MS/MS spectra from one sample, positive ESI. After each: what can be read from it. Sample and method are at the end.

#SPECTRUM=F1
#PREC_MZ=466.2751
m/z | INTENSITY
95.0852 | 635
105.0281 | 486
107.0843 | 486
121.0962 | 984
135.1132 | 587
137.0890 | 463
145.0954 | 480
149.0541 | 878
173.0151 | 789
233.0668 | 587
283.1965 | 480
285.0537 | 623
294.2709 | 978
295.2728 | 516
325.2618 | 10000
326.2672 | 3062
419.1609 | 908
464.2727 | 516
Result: Low-mass fragments fit 121.0962 C4H13N2O2+, 95.0852 C7H11+. Formula: undetermined. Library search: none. RT 6.4 min.

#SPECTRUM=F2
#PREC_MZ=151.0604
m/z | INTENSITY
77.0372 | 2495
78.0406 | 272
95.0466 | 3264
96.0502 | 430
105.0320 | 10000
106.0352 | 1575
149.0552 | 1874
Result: Best ion formula, uncertain: C6H7N4O+. A better scan would help confirm this. (p = 0.78). RT 6.0 min.

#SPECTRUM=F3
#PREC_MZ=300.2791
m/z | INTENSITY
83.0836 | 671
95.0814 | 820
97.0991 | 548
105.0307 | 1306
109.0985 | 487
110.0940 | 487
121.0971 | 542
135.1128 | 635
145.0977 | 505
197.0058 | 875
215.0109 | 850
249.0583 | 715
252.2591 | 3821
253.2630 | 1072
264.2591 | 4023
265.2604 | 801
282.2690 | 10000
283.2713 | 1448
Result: Neutral losses: H2O to 282.2690, 2 H2O to 264.2591. Formula: undetermined. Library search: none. RT 6.3 min.

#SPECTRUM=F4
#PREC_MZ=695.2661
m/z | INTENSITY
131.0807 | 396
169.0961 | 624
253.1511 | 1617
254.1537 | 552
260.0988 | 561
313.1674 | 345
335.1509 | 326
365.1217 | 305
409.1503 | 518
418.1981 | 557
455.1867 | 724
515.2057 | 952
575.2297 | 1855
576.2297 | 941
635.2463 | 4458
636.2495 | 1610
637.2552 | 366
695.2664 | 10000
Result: Neutral losses: C2H4O2 to 635.2463, C6H12O6 to 515.2057. Low-mass fragments fit 131.0807 C5H11N2O2+. Formula: undetermined. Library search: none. RT 5.5 min.

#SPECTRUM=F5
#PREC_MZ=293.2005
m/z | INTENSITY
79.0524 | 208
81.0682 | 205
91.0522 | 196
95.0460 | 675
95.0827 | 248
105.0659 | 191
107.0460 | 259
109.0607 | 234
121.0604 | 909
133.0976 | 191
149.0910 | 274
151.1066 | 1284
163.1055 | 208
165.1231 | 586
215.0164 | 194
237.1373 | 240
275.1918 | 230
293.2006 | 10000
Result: Neutral losses: C4H8 to 237.1373. Formula: undetermined. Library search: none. RT 6.3 min.

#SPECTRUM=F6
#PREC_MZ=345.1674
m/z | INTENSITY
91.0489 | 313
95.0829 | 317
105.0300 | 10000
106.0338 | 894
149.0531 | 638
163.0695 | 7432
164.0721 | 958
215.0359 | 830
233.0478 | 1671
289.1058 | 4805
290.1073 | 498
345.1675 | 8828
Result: Neutral losses: C4H8 to 289.1058. Formula: undetermined. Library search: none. RT 6.5 min.

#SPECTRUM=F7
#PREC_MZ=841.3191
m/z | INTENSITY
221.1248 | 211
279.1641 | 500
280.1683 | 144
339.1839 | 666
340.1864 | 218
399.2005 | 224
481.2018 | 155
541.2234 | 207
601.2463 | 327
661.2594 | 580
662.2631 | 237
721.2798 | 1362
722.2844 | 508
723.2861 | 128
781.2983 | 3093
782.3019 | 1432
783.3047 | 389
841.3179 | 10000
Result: Neutral losses: C2H4O2 to 781.2983, C6H12O6 to 661.2594. Formula: undetermined. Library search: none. RT 5.7 min.

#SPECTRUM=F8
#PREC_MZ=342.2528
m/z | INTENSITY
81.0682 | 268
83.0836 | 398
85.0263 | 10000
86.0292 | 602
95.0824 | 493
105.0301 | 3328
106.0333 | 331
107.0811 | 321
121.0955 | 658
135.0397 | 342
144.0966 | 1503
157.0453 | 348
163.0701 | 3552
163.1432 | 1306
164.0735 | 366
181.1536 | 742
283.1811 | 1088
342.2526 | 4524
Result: Neutral losses: C3H9N to 283.1811. Low-mass fragments fit 163.1432 C7H19N2O2+. Formula: undetermined. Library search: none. RT 5.3 min.

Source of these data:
Organism: Homo sapiens
Instrument: maXis
Preparation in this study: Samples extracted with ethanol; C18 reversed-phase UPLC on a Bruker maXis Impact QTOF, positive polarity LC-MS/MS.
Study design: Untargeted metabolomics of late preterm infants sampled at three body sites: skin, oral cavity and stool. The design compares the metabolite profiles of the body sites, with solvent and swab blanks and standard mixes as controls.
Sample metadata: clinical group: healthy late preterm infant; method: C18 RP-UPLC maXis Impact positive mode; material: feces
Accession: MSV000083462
